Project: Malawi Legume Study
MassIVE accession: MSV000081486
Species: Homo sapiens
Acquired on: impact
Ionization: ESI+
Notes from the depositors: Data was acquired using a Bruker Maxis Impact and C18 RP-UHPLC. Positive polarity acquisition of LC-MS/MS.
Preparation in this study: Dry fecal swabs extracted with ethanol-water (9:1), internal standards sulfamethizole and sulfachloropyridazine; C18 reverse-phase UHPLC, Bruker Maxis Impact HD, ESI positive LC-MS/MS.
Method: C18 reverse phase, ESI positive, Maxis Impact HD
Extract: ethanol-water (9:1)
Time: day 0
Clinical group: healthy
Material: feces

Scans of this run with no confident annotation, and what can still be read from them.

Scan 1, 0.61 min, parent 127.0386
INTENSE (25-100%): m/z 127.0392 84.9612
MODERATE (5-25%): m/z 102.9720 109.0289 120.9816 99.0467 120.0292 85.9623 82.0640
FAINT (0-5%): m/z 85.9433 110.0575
Best ion formula, uncertain: C6H7O3+.

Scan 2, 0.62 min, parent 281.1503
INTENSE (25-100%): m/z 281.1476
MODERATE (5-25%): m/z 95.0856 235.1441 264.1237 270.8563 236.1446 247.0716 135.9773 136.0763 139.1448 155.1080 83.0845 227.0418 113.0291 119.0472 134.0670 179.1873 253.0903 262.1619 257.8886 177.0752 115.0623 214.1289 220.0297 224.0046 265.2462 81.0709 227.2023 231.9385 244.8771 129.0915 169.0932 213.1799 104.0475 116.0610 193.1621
Tentative formulas, best first: C14H21N2O4+, score 0.25. Mass differences fit NH3 to 264.1237. Fragments with one fitting formula: 136.0763 C8H10NO+, 129.0915 C7H13O2+, 95.0856 C7H11+. Commonly read as 136.0763 (tyrosine immonium), though other structures fit.

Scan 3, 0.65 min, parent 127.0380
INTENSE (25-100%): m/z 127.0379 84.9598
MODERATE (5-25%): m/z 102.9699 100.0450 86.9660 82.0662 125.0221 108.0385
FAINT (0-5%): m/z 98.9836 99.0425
Likely inorganic or metal-containing ion.

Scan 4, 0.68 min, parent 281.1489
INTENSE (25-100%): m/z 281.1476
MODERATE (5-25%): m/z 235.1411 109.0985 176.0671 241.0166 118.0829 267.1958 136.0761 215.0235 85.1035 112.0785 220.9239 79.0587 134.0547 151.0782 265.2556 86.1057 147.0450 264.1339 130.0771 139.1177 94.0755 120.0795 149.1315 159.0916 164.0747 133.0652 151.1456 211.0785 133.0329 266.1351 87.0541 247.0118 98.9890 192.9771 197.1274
Fragments with one fitting formula: 159.0916 C10H11N2+, 136.0761 C8H10NO+. Commonly read as 159.0916 (tryptophan immonium), 136.0761 (tyrosine immonium), though other structures fit.

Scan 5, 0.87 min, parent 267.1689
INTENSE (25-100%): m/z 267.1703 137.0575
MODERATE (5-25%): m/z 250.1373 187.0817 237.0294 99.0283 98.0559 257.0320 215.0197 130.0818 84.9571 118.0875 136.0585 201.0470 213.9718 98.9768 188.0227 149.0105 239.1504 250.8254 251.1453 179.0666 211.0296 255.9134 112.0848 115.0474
Ion formula C14H23N2O3+; adduct and structure open. A better scan would help confirm this.

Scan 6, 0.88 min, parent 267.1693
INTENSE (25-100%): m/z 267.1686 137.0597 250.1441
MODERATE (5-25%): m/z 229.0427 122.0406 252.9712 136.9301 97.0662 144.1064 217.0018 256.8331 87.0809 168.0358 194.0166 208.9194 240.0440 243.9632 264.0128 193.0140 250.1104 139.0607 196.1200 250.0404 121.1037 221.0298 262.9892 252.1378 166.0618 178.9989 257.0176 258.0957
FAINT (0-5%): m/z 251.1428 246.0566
Tentative formulas, best first: C14H23N2O3+, score 0.45. Mass differences fit NH3 to 250.1441. Fragments with one fitting formula: 87.0809 C5H11O+.

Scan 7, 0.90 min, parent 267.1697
INTENSE (25-100%): m/z 267.1713 [precursor] 250.1431 [C14H20NO3+ loss of NH3] 137.0612
MODERATE (5-25%): m/z 179.0662 251.1449 257.0273 109.1027 192.9896 249.9926 89.1099 149.1040 130.0145 198.0748
FAINT (0-5%): m/z 122.0336 152.1090 154.0792 242.0359 205.1169 252.1485 152.0703 [C8H10NO2+] 151.0760 255.9176 164.9835 208.7603
C14H23N2O3+; most likely C14H22N2O3 as [M+H]+. No structure assigned. A better scan would help confirm this.

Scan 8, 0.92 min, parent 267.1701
INTENSE (25-100%): m/z 267.1698 [precursor] 137.0602 [C8H9O2+] 250.1437 [C14H20NO3+ loss of NH3]
MODERATE (5-25%): m/z 138.0641 251.1438 179.0666 257.0280 89.1072 [C4H13N2+]
FAINT (0-5%): m/z 211.0256 122.0386 79.0251 107.0502 [C7H7O+] 262.0568 135.1230 187.1031 212.0234 238.8945 206.8614 174.8757 139.0611 244.9905 138.0434 170.9987 246.9168
C14H23N2O3+; most likely C14H22N2O3 as [M+H]+. No structure assigned. A better scan would help confirm this.

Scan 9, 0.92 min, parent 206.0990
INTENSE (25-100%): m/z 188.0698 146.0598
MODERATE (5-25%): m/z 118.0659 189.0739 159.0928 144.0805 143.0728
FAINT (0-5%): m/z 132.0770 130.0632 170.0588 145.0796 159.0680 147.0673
Fragments with one fitting formula: 144.0805 C10H10N+, 118.0659 C8H8N+.

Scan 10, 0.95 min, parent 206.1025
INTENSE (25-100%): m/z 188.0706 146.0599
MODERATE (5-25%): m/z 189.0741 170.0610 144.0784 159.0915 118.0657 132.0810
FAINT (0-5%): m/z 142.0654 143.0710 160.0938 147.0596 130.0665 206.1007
No annotation.

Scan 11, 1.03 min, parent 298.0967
INTENSE (25-100%): m/z 136.0613 [C5H6N5+] 298.0976 [precursor]
MODERATE (5-25%): m/z 272.9820 159.1185 236.1183 283.0160 231.0636 151.0083 [C5H3N4S+] 285.0868 95.0873 257.2679 190.0334 193.0267 207.0117 218.9772 231.0304 289.1575 163.0488 182.1427 183.1336 193.0064 [C8H5N2O2S+] 233.0331 258.2160
FAINT (0-5%): m/z 123.1149
Best ion formula, uncertain: C11H16N5O3S+.

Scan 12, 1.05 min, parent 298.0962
INTENSE (25-100%): m/z 136.0627 [C5H6N5+]
MODERATE (5-25%): m/z 298.0954 [precursor] 236.1278 [C11H16N4O2+•] 95.0877 277.0477 110.0784 257.2467 248.1678 272.8956 85.1020 [C6H13+] 187.0258 283.1712 296.0594 185.0393 248.1061 292.8187 245.1817 269.0654
FAINT (0-5%): m/z 161.9992 189.0046 261.2202 275.2454 116.0664 279.2333 183.1420 279.0775 75.0291 129.1042 130.0611 217.0869 237.0976 252.9361
[M+H]+ of C11H15N5O3S; best candidate, uncertain: 5'-methylthioadenosine, CSCC1OC(n2cnc3c(N)ncnc32)C(O)C1O. A better scan would help confirm this.
Possible structures for C11H15N5O3S [M+H]+ (probability): 5'-methylthioadenosine, CSCC1OC(n2cnc3c(N)ncnc32)C(O)C1O, p=52%; CSC1C(O)C(CO)OC1n1cnc2c(N)ncnc21, p=9%; CC1(n2cnc3c(N)ncnc32)OC(CO)C(O)C1S, p=4%; not listed, p=35%

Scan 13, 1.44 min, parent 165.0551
INTENSE (25-100%): m/z 123.0451 [C7H7O2+ loss of C2H2O] 84.9603
MODERATE (5-25%): m/z 124.0466 130.0042 114.9520 105.0332 [C7H5O+ loss of C2H4O2] 154.9479 124.0850 125.9795 147.0433 [C9H7O2+ loss of H2O] 165.0513 102.9673 118.0582
FAINT (0-5%): m/z 144.0453
Ion formula C9H9O3+; adduct and structure open. A better scan would help confirm this.

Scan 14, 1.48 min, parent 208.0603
INTENSE (25-100%): m/z 162.0550 [C9H8NO2+ loss of CH2O2]
MODERATE (5-25%): m/z 208.0603 [precursor] 190.0496 [C10H8NO3+ loss of H2O]
FAINT (0-5%): m/z 163.0579 144.0464 134.0586 148.0432 196.0345 162.0203 191.0529 120.0295
C10H10NO4+; most likely C10H9NO4 as [M+H]+. No structure assigned. A better scan would help confirm this.
Possible structures for C10H9NO4 [M+H]+ (probability): 2-(6-hydroxy-2-oxo-1,3-dihydroindol-3-yl)acetic acid, O=C(O)CC1C(=O)Nc2cc(O)ccc21, p=15%; 2-(5-hydroxy-2-oxo-1,3-dihydroindol-3-yl)acetic acid, O=C(O)CC1C(=O)Nc2ccc(O)cc21 (in silico), p=6%; not listed, p=79%

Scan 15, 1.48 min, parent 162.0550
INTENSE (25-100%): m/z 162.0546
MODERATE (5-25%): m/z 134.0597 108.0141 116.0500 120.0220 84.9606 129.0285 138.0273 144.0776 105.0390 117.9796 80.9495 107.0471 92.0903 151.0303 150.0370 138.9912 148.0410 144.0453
Ion formula C9H8NO2+; adduct and structure open. Possibly formed in the source.

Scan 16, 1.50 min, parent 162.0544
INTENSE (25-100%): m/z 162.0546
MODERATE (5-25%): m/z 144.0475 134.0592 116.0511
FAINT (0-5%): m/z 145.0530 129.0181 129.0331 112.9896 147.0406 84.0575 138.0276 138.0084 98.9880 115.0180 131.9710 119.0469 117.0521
Ion formula C9H8NO2+; adduct and structure open. A better scan would help confirm this.
